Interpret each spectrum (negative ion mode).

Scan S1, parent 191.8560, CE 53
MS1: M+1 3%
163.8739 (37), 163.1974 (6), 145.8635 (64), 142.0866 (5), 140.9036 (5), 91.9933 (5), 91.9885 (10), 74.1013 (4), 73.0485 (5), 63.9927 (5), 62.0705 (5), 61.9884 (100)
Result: Likely inorganic or metal-containing ion. RT 24.8 min.

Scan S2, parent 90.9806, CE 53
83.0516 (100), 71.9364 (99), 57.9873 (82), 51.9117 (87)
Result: Likely inorganic or metal-containing ion. The spectrum may be mixed. RT 25.5 min.

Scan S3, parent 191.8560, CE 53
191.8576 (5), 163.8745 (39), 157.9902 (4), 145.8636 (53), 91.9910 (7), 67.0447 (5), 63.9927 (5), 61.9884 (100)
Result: Likely inorganic or metal-containing ion. RT 26.0 min.

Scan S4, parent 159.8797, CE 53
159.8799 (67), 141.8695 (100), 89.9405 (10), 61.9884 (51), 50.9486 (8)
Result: Likely inorganic or metal-containing ion. RT 27.2 min.

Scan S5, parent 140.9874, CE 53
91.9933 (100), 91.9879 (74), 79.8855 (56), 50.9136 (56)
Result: Likely inorganic or metal-containing ion. RT 27.9 min.

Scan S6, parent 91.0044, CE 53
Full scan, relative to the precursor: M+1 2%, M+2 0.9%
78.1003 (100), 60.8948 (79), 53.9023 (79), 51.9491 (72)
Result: Likely inorganic or metal-containing ion. RT 28.0 min.

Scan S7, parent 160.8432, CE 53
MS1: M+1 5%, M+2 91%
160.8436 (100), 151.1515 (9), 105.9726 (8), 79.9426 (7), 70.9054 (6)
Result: Likely inorganic or metal-containing ion. RT 29.6 min.

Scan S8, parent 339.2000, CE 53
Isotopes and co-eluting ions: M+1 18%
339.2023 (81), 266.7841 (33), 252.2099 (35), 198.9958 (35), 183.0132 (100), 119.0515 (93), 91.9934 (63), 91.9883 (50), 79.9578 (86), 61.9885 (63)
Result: Best ion formula, uncertain: C19H31O3S-. RT 31.2 min.

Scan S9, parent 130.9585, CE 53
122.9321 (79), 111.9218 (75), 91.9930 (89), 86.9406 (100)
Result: Likely inorganic or metal-containing ion. The spectrum may be mixed. RT 32.7 min.

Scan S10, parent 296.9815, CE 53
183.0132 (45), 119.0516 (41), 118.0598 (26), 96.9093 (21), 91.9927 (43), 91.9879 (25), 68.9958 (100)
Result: Best ion formula, uncertain: C5H4F6NaO6-. Another ion of the same compound would help confirm this. RT 32.9 min.

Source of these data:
Organism or sample type: Mus musculus
Mass spectrometer: Thermo Q Exactive Orbitrap
Time: 4 h after injection
Material: duodenum intestinal content
Treatment: vehicle (saline)
Sample metadata: treatment group: Vehicle; sample source: Intestinal content; chromatography: HILIC; Merck SeQuant ZIC-HILIC (150 x 2.1 mm, 5 µm)
Project: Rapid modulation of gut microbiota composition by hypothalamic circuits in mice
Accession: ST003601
